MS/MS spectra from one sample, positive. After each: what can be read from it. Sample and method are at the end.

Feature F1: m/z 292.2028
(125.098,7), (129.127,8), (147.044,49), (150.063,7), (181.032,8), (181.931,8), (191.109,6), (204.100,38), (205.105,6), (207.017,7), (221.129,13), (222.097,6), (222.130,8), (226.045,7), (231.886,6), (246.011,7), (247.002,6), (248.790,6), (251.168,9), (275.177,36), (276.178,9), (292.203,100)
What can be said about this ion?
Ion formula probably C16H26N3O2+. May be an in-source fragment. Retention 169 s.

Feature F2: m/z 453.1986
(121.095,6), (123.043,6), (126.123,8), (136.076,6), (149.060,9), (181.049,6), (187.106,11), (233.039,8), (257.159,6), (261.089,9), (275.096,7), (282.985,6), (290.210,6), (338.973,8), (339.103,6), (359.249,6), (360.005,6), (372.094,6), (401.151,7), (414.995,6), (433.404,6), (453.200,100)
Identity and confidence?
Ion formula probably C23H30N2NaO6+. This ion alone may not settle the call. Retention 170 s.

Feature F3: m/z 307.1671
(91.055,6) C7H7+, (132.042,6), (136.074,18), (137.077,8), (138.088,34), (140.062,6), (152.072,5), (164.071,100) C9H10NO2+, (181.015,6), (182.081,18) C9H12NO3+, (203.146,7), (215.871,6), (230.144,6), (230.193,6), (243.134,7) C11H19N2O4+ (C5H4 lost), (278.042,6), (282.071,9), (285.003,6), (289.154,12) C16H21N2O3+ (H2O lost), (292.960,8), (305.154,6), (307.163,17) C16H23N2O4+ (precursor)
What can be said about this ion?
C16H23N2O4+; most likely C16H22N2O4 as [M+H]+. No structure assigned. This scan alone may not settle the call. Estimated probability 0.76. Retention 172 s.

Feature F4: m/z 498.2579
(145.029,24) C9H5O2+, (146.032,3), (155.007,3), (177.055,51) C10H9O3+, (178.060,7), (181.075,3), (234.116,20), (243.063,3) C9H11N2O6+, (289.111,3), (291.195,3) C18H27O3+, (304.207,7) C22H26N+, (306.198,3) C20H24N3+, (322.205,20), (334.033,4), (364.998,3), (376.152,3) C18H22N3O6+, (385.431,3), (450.004,3), (460.827,3), (477.146,5), (495.265,5), (498.262,100) C27H36N3O6+ (precursor)
What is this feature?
Likely Di-feruloyl-spermidine, COc1cc(C=CC(=O)NCCCCNCCCNC(=O)C=Cc2ccc(O)c(OC)c2)ccc1O or a close isomer (C27H35N3O6, [M+H]+). This scan alone may not settle the call. Estimated probability 0.76. Retention 174 s.
Chance of each structure for C27H35N3O6 [M+H]+: Di-feruloyl-spermidine, COc1cc(C=CC(=O)NCCCCNCCCNC(=O)C=Cc2ccc(O)c(OC)c2)ccc1O, p=0.35; COc1cc(C=CC(=O)NCCCN(CCCCN)C(=O)C=Cc2ccc(O)c(OC)c2)ccc1O, p=0.11; COc1cc(C=CC(=O)NCCCCN(CCCN)C(=O)C=Cc2ccc(O)c(OC)c2)ccc1O, p=0.10; COc1cc(C=CC(=O)N(CCCCNCCCN)C(=O)C=Cc2ccc(O)c(OC)c2)ccc1O, p=0.09; something else, p=0.35

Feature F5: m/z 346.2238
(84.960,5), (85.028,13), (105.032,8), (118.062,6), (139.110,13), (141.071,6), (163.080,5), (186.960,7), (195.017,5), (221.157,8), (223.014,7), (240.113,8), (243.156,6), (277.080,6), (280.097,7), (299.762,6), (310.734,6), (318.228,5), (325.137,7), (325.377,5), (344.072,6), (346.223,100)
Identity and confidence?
Ion formula probably C17H32NO6+. This scan alone may not settle the call. Retention 176 s.

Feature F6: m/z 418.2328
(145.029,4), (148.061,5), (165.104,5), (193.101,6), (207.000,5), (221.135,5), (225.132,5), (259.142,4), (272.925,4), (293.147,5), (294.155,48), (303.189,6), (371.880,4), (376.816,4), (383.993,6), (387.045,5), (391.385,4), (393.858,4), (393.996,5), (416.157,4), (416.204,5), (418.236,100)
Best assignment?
Ion formula probably C23H28N7O+. This scan alone may not settle the call. Retention 179 s.

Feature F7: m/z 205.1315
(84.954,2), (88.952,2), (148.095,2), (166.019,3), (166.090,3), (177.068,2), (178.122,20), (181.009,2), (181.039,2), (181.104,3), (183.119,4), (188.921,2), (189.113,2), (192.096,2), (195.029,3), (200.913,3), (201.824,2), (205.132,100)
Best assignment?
Ion formula C10H18N2NaO+; adduct and structure open. This scan alone may not settle the call. Retention 181 s.

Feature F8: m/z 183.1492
(81.070,4) C6H9+, (85.066,7) C5H9O+ (C5H10N2 lost), (97.967,8), (115.982,6), (116.123,6), (116.997,5), (123.042,4), (131.972,10), (138.975,4), (141.958,9), (142.970,6), (156.139,100) C9H18NO+ (HCN lost), (157.126,8), (157.141,17), (159.970,20), (169.087,5), (177.971,4), (183.150,82) C10H19N2O+ (precursor)
Annotation?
C10H19N2O+; most likely C10H18N2O as [M+H]+. No structure assigned. Estimated probability 0.89. Retention 181 s.

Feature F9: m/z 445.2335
(84.041,1), (114.091,1), (122.038,2), (137.060,29) C8H9O2+, (138.061,3), (139.064,1), (177.051,1), (179.069,2) C10H11O3+, (249.162,2) C14H21N2O2+, (250.144,36) C14H20NO3+, (251.149,7), (267.127,1), (267.171,45) C14H23N2O3+, (268.174,7), (269.177,2), (284.188,1), (288.080,1), (344.197,1), (349.004,1), (360.064,1), (402.100,1), (445.235,100) C24H33N2O6+ (precursor)
Which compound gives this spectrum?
[M+H]+ of C24H32N2O6; best candidate, uncertain: JBIR-94, COc1cc(CCC(=O)NCCCCNC(=O)CCc2ccc(O)c(OC)c2)ccc1O. Likely class: Phenols. Estimated probability 0.65. Retention 187 s.
Chance of each structure for C24H32N2O6 [M+H]+: JBIR-94, COc1cc(CCC(=O)NCCCCNC(=O)CCc2ccc(O)c(OC)c2)ccc1O, p=0.65; something else, p=0.35

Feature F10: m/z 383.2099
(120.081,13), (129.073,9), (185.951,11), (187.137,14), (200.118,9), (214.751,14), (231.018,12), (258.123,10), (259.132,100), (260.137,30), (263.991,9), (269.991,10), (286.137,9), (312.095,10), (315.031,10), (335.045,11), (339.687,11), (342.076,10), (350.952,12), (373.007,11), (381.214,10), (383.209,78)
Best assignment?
Low-mass fragments fit 120.081 C8H10N+. No confident formula. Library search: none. Retention 189 s.

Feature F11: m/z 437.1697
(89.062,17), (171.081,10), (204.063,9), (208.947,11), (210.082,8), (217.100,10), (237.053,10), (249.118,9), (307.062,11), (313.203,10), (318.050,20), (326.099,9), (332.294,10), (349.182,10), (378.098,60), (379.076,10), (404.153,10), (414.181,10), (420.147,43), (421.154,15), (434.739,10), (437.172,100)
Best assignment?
Ion formula probably C24H25N2O6+. This scan alone may not settle the call. Retention 191 s.

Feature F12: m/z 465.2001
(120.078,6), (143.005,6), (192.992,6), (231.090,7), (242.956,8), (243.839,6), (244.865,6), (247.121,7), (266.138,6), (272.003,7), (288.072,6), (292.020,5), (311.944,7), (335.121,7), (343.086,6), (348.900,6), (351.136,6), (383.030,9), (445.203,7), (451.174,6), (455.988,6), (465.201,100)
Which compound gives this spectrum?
Ion formula probably C24H30N2NaO6+. This ion alone may not settle the call. Retention 191 s.

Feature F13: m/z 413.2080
(119.051,8), (137.053,9), (146.985,6), (147.043,100) C9H7O2+, (148.049,13), (189.017,4), (193.094,5), (197.008,5), (211.075,4) C14H11O2+, (216.117,5), (250.141,13), (252.018,5), (267.170,66) C14H23N2O3+, (268.175,15), (273.114,8) C16H17O4+, (334.657,5), (346.019,6), (346.090,9), (349.269,4), (352.405,4), (386.977,5), (413.209,40) C23H29N2O5+ (precursor)
Identity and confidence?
C23H29N2O5+; most likely C23H28N2O5 as [M+H]+. No structure assigned. Estimated probability 0.74. Retention 194 s.

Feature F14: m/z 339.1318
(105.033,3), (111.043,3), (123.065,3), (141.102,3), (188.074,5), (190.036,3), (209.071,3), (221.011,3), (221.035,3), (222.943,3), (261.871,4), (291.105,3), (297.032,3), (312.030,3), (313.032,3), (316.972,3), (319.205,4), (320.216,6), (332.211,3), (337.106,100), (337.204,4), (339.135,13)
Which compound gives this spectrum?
Ion formula C17H20N2NaO4+; adduct and structure open. This ion alone may not settle the call. Some main peaks are unassigned, so the spectrum may be mixed. Retention 196 s.

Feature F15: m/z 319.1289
(138.054,12), (148.076,36) C9H10NO+, (162.053,23), (166.085,47) C9H12NO2+, (194.080,50) C10H12NO3+, (214.085,30) C13H12NO2+, (228.064,12), (256.099,28), (257.100,16), (258.065,11), (273.160,12), (274.109,16) C15H16NO4+ (CH3NO lost), (283.155,10), (284.098,16), (291.169,18), (295.999,11), (301.156,43), (302.104,100) C16H16NO5+ (NH3 lost), (302.164,17), (304.119,13), (306.011,12), (319.126,29) C16H19N2O5+ (precursor)
Identity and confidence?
Ion formula probably C16H19N2O5+. Estimated probability 0.68. Retention 198 s.

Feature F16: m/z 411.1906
(119.050,3), (145.024,5) C4H5N2O4+, (147.042,33), (149.058,5), (177.054,100) C10H9O3+, (177.101,4), (178.058,11), (213.088,3), (217.140,4), (218.115,5), (235.142,43), (236.142,7) C17H18N+, (253.946,5), (261.130,6) C19H17O+, (265.155,25) C14H21N2O3+, (291.028,5), (296.030,5), (337.199,4), (369.113,4), (370.990,5), (388.653,4), (411.188,41) C23H27N2O5+ (precursor)
Identity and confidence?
[M+H]+ of C23H26N2O5; best candidate, uncertain: COc1cc(C=CC(=O)NCCCCNC(=O)C=Cc2ccc(O)cc2)ccc1O. Estimated probability 0.69. Retention 205 s.
Chance of each structure for C23H26N2O5 [M+H]+: COc1cc(C=CC(=O)NCCCCNC(=O)C=Cc2ccc(O)cc2)ccc1O, p=0.69; Coumaroyl feruloylputrescine, COc1cc(C=CC(=O)N(CCCCN)C(=O)C=Cc2ccc(O)cc2)ccc1O, p=0.04; something else, p=0.27

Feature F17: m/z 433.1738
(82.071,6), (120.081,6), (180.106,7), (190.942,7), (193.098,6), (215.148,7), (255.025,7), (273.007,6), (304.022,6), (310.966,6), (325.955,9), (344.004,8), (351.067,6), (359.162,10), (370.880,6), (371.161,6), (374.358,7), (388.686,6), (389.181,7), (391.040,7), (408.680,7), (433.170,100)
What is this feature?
Ion formula C23H26N2NaO5+; adduct and structure open. This ion alone may not settle the call. Retention 206 s.

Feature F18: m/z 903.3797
(237.093,9), (336.810,11), (369.090,9), (381.923,8), (455.509,12), (463.183,100), (464.189,42), (491.534,8), (499.329,9), (499.557,8), (501.476,11), (570.931,9), (575.715,10), (580.350,9), (588.263,10), (612.064,11), (703.088,8), (729.196,8) C42H26N8NaO4+, (749.815,14), (788.382,10), (800.034,9), (833.943,8)
Which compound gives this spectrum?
Ion formula probably C50H48N12NaO4+. Estimated probability 0.58. Retention 210 s.

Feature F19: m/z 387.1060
(140.853,16), (150.067,20), (193.046,49), (194.053,19), (201.055,54) C12H9O3+, (205.062,16), (219.064,44) C12H11O4+, (250.064,18), (263.051,19), (280.077,15), (293.081,36) C18H13O4+ (C2H6O4 lost), (313.028,19), (323.093,39) C19H15O5+ (CH2O2 + H2O lost), (325.109,100) C19H17O5+ (CH2O3 lost), (326.081,38), (327.080,16), (335.178,17), (336.062,18), (341.102,16) C19H17O6+ (CH2O2 lost), (351.085,56) C20H15O6+ (2 H2O lost), (369.076,15), (385.172,26)
What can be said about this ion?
[M+H]+ of C20H18O8; best candidate, uncertain: DCA-CC, COc1cc(C2Oc3c(OC)cc(C=CC(=O)O)cc3C2C(=O)O)ccc1O. Likely class: 2-arylbenzofuran flavonoids. Estimated probability 0.60. Retention 210 s.
Chance of each structure for C20H18O8 [M+H]+: DCA-CC, COc1cc(C2Oc3c(OC)cc(C=CC(=O)O)cc3C2C(=O)O)ccc1O, p=0.60; something else, p=0.40

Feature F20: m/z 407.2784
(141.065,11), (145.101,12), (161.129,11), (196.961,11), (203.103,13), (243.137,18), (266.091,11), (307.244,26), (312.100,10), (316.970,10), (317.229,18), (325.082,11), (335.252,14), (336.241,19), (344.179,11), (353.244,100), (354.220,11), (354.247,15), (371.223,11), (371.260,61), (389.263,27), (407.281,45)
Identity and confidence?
Ion formula C24H39O5+; adduct and structure open. Retention 217 s.

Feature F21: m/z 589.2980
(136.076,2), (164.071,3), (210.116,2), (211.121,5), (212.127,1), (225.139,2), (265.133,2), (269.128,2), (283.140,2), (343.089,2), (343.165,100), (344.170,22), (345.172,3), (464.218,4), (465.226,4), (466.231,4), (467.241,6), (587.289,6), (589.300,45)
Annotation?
C33H39N4O6+; most likely C33H38N4O6 as [M+H]+. No structure assigned. What was isolated is the M+2 isotope of that ion. Estimated probability 0.75. Retention 223 s.

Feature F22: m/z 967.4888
(269.067,8) C12H13O7+, (306.853,6), (310.071,6), (334.084,5), (361.076,24), (429.156,7), (474.199,6), (479.095,5), (520.467,7), (527.234,6), (566.553,7), (629.401,7), (630.412,8), (639.286,5), (668.044,10), (706.262,5), (783.249,5), (814.433,5), (815.023,7), (833.483,6), (885.313,10), (967.496,100) C47H76NaO19+ (precursor)
Best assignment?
Ion formula probably C47H76NaO19+. Estimated probability 0.61. Retention 224 s.
Chance of each structure for C47H76O19 [M+Na]+: Kudzusaponin SA2, CC1(C)CC2C3=CCC4C5(C)CCC(OC6OC(C(=O)O)C(O)C(O)C6OC6OC(CO)C(O)C(O)C6O)C(C)(CO)C5CCC4(C)C3(C)CCC2(C)C(OC2OCC(O)C(O)C2O)C1O, p=0.15; CC1(C)CCC2(C(=O)O)CCC3(C)C(=CCC4C5(C)CC(O)C(OC6OCC(O)C(OC7OC(CO)C(O)C(OC8OC(CO)C(O)C(O)C8O)C7O)C6O)C(C)(CO)C5CCC43C)C2C1, p=0.03; something else, p=0.82

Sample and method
Organism or sample type: Homo sapiens
Acquired on: impact
This injection: method: C18 reverse phase, ESI positive, Maxis Impact HD; time: day 18; material: feces; clinical group: healthy; extract: ethanol-water (9:1)
Data set: Malawi Legume Study
